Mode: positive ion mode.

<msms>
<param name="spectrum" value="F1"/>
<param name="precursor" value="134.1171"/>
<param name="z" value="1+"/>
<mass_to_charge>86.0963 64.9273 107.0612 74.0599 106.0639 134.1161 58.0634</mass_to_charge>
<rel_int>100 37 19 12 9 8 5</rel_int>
<assignment>"C5H12N+ loss of CH4O2" "" "" "C3H8NO+ loss of C3H8O" "" "precursor" ""</assignment>
</msms>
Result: Ion formula probably C6H16NO2+. This spectrum alone may not be enough to confirm it. (p = 0.84).

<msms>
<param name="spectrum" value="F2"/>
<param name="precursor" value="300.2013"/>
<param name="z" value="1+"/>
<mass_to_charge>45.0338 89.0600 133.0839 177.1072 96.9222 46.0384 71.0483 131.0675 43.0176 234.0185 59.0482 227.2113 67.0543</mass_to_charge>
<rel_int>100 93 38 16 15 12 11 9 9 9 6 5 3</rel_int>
<assignment>"C2H5O+" "C4H9O2+" "" "" "" "" "C4H7O+" "" "C2H3O+" "" "C3H7O+" "" ""</assignment>
</msms>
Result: Likely Hexaethylene glycol, OCCOCCOCCOCCOCCOCCO (C12H26O7, [M+NH4]+). (p = 0.89).
Possible structures for C12H26O7 [M+NH4]+ (probability): Hexaethylene glycol, OCCOCCOCCOCCOCCOCCO 89%; other 11%

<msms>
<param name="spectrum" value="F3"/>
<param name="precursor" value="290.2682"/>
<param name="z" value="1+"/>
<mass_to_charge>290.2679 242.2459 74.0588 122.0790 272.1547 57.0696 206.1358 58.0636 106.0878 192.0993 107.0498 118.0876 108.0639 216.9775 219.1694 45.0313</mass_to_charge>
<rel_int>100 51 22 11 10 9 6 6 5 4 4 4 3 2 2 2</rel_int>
<assignment>"precursor" "C15H32NO+ loss of CH4O2" "C3H8NO+" "" "" "C4H9+" "" "" "" "" "" "" "" "" "" ""</assignment>
</msms>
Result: Likely formula C16H35NO3 ([M+H]+, ion C16H36NO3+). This scan alone may not settle the call. (p = 0.76).
Possible structures (probability): 16-hydroxypalmitic acid, O=C(O)CCCCCCCCCCCCCCCO as [M+NH4]+ 16%; hydroxyhexadecanoate, CCCCCCCCCCCCCCC(O)C(=O)O as [M+NH4]+ 6%; N,N-bis(2-hydroxyethyl)dodecan-1-amine oxide, CCCCCCCCCCCC[N+]([O-])(CCO)CCO as [M+H]+ 4%; other 74%

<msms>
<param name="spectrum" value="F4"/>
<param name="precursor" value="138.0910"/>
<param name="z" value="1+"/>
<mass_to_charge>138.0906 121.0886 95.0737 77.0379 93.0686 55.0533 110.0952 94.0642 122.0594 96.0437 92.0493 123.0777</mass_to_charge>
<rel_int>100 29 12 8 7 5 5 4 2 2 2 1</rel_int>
<assignment>"precursor" "C8H11N+•" "" "C6H5+ loss of C2H7NO" "C7H9+ loss of CH3NO" "C4H7+ loss of C4H5NO" "C7H12N+ loss of CO" "C6H8N+ loss of C2H4O" "C7H8NO+ loss of CH4" "C5H6NO+ loss of C3H6" "C6H6N+ loss of C2H6O" ""</assignment>
</msms>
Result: Likely formula C8H11NO ([M+H]+, ion C8H12NO+). (p = 0.72).
Possible structures (probability): 2,4,6-Trimethylpyridine 1-oxide, Cc1cc(C)[n+]([O-])c(C)c1 as [M+H]+ 25%; 1-hydroxy-2,4,5-trimethylpyridin-1-ium, Cc1cc(C)[n+](O)cc1C as [M]+ 13%; 1-hydroxy-2,3,6-trimethylpyridin-1-ium, Cc1ccc(C)[n+](O)c1C as [M]+ 9%; 1-hydroxy-2,3,4-trimethylpyridin-1-ium, Cc1cc[n+](O)c(C)c1C as [M]+ 7%; 2,3,5-trimethyl-1-oxidopyridin-1-ium, Cc1cc(C)c(C)[n+]([O-])c1 as [M+H]+ 4%; other 42%

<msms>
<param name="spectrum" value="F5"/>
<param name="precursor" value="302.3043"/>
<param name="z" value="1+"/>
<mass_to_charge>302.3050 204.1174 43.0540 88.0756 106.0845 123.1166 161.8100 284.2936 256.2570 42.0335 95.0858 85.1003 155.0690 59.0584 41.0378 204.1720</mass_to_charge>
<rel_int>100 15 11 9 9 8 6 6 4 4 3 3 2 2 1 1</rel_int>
<assignment>"precursor" "" "C3H7+" "C4H10NO+" "" "C9H15+" "" "C18H38NO+ loss of H2O" "" "C2H4N+" "C7H11+" "C6H13+" "" "" "C3H5+" ""</assignment>
</msms>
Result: The ion is C18H40NO2+. (p = 0.96).
Possible structures for C18H36O2 [M+NH4]+ (probability): stearic acid, CCCCCCCCCCCCCCCCCC(=O)O 30%; other 70%

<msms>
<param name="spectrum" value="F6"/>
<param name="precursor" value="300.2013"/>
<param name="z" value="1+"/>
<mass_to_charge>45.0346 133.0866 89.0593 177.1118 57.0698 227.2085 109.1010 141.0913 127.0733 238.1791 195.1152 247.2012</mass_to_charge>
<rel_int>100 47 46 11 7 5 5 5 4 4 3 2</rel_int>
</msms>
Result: The ion is C12H30NO7+.

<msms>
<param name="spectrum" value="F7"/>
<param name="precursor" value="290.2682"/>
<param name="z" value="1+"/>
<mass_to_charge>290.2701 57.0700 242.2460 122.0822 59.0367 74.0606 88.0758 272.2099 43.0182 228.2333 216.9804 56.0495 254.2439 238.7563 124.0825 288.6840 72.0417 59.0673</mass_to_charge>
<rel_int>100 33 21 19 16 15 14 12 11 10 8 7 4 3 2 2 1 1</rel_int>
<assignment>"precursor" "C4H9+" "C15H32NO+ loss of CH4O2" "" "" "C3H8NO+" "C4H10NO+" "" "C2H3O+" "C14H30NO+ loss of C2H6O2" "" "C3H6N+" "" "" "" "" "" ""</assignment>
</msms>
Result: Tentatively N,N-bis(2-hydroxyethyl)dodecan-1-amine oxide, CCCCCCCCCCCC[N+]([O-])(CCO)CCO or a related isomer (C16H35NO3, [M+H]+). (p = 0.55).
Possible structures for C16H35NO3 [M+H]+ (probability): N,N-bis(2-hydroxyethyl)dodecan-1-amine oxide, CCCCCCCCCCCC[N+]([O-])(CCO)CCO 55%; other 45%

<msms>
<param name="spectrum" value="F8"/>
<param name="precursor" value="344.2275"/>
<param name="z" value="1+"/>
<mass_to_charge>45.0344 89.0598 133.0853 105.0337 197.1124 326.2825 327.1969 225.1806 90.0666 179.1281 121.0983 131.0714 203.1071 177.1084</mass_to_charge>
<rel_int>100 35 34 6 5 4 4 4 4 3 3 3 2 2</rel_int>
<assignment>"C2H5O+" "C4H9O2+" "C6H13O3+" "C7H5O+" "" "" "" "" "" "" "" "" "" ""</assignment>
</msms>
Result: Likely heptaethylene glycol, OCCOCCOCCOCCOCCOCCOCCO (C14H30O8, [M+NH4]+). (p = 0.86).
Possible structures for C14H30O8 [M+NH4]+ (probability): heptaethylene glycol, OCCOCCOCCOCCOCCOCCOCCO 86%; other 14%

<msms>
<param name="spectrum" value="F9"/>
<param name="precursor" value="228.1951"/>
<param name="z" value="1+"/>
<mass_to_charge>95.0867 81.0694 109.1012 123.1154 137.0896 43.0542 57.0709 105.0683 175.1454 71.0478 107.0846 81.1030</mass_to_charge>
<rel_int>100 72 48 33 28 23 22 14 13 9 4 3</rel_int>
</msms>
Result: The ion is C13H26NO2+. This scan alone may not settle the call.

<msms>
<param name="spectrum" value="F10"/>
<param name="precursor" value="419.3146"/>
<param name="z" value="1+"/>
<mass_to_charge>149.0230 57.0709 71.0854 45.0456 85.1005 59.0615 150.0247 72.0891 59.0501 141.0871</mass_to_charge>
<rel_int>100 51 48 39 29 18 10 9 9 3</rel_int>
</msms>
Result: Candidate ion formulas, none certain: C26H43O4+, score 0.79. Top candidate: [M+H]+ of C26H42O4. Under C26H43O4+: main product ions: 149.0230 C8H5O3+, 85.1005 C6H13+, 71.0854 C5H11+, 59.0501 C3H7O+, 57.0709 C4H9+. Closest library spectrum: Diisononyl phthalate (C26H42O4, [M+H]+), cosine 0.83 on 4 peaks; too weak to name it.

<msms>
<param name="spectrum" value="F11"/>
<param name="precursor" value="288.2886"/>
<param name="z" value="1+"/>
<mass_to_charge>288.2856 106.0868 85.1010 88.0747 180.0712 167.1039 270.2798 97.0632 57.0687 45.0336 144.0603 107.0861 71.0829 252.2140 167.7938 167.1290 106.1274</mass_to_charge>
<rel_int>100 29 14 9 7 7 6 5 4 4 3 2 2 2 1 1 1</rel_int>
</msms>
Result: Candidate ion formulas, none certain: C17H38NO2+, score 0.91. Top candidate: [M+H]+ of C17H37NO2. Under C17H38NO2+: peaks explained: 270.2798 C17H36NO+, 107.0861 C8H11+, 106.0868 C4H12NO2+, 88.0747 C4H10NO+, 85.1010 C6H13+, 57.0687 C4H9+, 45.0336 C2H5O+.

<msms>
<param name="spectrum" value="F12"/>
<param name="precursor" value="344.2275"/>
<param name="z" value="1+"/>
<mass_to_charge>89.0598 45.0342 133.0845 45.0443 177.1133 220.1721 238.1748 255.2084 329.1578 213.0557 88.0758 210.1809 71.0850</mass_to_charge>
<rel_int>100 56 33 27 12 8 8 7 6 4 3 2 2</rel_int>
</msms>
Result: Fragments with one fitting formula: 89.0598 C4H9O2+, 45.0342 C2H5O+. Possible markers: 89.0598 (polyethylene glycol unit).

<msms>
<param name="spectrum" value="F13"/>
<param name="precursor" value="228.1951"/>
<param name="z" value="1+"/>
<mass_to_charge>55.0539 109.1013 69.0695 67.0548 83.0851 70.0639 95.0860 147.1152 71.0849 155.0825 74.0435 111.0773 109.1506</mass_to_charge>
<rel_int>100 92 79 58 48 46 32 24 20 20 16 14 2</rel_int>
<assignment>"C4H7+" "C8H13+" "C5H9+" "C5H7+" "C6H11+" "C4H8N+" "C7H11+" "" "C5H11+" "" "" "" ""</assignment>
</msms>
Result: Likely formula C13H25NO2 ([M+H]+, ion C13H26NO2+). (p = 0.70).
Possible structures for C13H25NO2 [M+H]+ (probability): 13-aminotridec-8-enoic acid, NCCCCC=CCCCCCCC(=O)O 10%; other 90%

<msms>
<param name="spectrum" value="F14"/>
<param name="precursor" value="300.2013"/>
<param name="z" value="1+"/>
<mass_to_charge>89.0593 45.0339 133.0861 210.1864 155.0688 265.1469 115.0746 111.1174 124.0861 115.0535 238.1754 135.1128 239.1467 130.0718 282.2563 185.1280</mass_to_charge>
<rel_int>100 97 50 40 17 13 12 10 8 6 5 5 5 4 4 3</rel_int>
<assignment>"C4H9O2+" "C2H5O+" "C6H13O3+" "" "C8H11O3+" "" "C6H11O2+" "C8H15+" "" "C9H7+" "" "" "" "" "" ""</assignment>
</msms>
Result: Likely Hexaethylene glycol, OCCOCCOCCOCCOCCOCCO (C12H26O7, [M+NH4]+). (p = 0.88).
Possible structures for C12H26O7 [M+NH4]+ (probability): Hexaethylene glycol, OCCOCCOCCOCCOCCOCCO 88%; other 12%

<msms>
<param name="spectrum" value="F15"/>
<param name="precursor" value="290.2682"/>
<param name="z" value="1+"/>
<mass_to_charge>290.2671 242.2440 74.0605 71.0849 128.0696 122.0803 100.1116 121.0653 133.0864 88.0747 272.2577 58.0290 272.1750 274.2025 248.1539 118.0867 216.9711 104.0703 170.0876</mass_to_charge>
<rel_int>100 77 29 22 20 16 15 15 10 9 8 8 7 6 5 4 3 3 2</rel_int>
<assignment>"precursor" "" "C3H8NO+" "C5H11+" "" "C4H12NO3+" "C6H14N+" "" "" "C4H10NO+" "C16H34NO2+ loss of H2O" "C2H4NO+" "" "" "" "C5H12NO2+" "" "" ""</assignment>
</msms>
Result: Ion formula probably C16H36NO3+. (p = 0.86).

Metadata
Sample origin: Homo sapiens
Acquired on: 6545 Q-TOF LC/MS
Data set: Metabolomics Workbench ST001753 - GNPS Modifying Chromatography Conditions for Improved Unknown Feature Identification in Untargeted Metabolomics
